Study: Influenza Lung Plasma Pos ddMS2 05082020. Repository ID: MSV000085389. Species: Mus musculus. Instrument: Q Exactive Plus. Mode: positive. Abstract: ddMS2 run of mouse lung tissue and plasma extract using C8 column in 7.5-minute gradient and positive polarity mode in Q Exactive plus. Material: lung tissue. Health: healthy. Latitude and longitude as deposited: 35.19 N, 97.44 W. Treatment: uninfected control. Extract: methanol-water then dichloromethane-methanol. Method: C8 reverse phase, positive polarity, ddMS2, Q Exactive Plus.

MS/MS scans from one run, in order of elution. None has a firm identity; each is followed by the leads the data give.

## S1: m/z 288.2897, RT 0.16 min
57.0708/11 C4H9+|69.0709/8 C5H9+|69.8782/14
70.0660/9 C4H8N+|71.0863/9 C5H11+|81.0706/9 C6H9+
88.0765/19 C4H10NO+|95.0860/8 C7H11+ (loss of C10H27NO2)|106.0871/11 C4H12NO2+ (loss of C13H26)
288.2918/100 C17H38NO2+ (precursor)
What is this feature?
Ion formula C17H38NO2+; adduct and structure open. Confidence 1.00.
Possible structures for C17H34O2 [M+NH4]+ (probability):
- 0.30 Methyl hexadecanoate, CCCCCCCCCCCCCCCC(=O)OC
- 0.14 FA 17:0, CCCCCCCCCCCCCCCCC(=O)O
- 0.56 none of these

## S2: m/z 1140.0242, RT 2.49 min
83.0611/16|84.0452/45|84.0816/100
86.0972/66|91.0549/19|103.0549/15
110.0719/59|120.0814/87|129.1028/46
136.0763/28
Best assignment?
Fragments with one fitting formula: 136.0763 C8H10NO+, 120.0814 C8H10N+, 110.0719 C5H8N3+, 103.0549 C8H7+, 91.0549 C7H7+, 86.0972 C5H12N+, 84.0816 C5H10N+, 84.0452 C4H6NO+, 83.0611 C4H7N2+. Commonly read as 136.0763 (tyrosine immonium), 120.0814 (phenylalanine immonium), 110.0719 (histidine immonium), though other structures fit.

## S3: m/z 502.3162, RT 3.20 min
57.0708/12 C4H9+|79.0550/10 C6H7+|81.0707/8 C6H9+
85.0654/10 C5H9O+|91.0549/22 C7H7+ benzyl/tropylium|111.0810/10 C7H11O+
133.1017/100 C10H13+|149.0967/27 C10H13O+|171.1019/16 C9H15O3+
189.1129/15 C9H17O4+
Annotation?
Likely CCCc1ccc(C2OC(C(O)CO)C3OC(c4ccc(CCC)cc4)OC(CCC)C3O2)cc1 (C29H40O6, [M+NH4]+). Confidence 0.80.
Possible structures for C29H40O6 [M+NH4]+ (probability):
- 0.80 CCCc1ccc(C2OC(C(O)CO)C3OC(c4ccc(CCC)cc4)OC(CCC)C3O2)cc1
- 0.20 none of these

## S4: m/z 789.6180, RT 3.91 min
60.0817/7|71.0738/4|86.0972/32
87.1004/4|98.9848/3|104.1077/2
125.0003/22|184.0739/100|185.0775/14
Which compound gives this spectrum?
Likely the lipid PC 36:1 (C44H86NO8P, [M+H]+). The selected precursor is its M+1 isotope peak. Confidence 0.77.
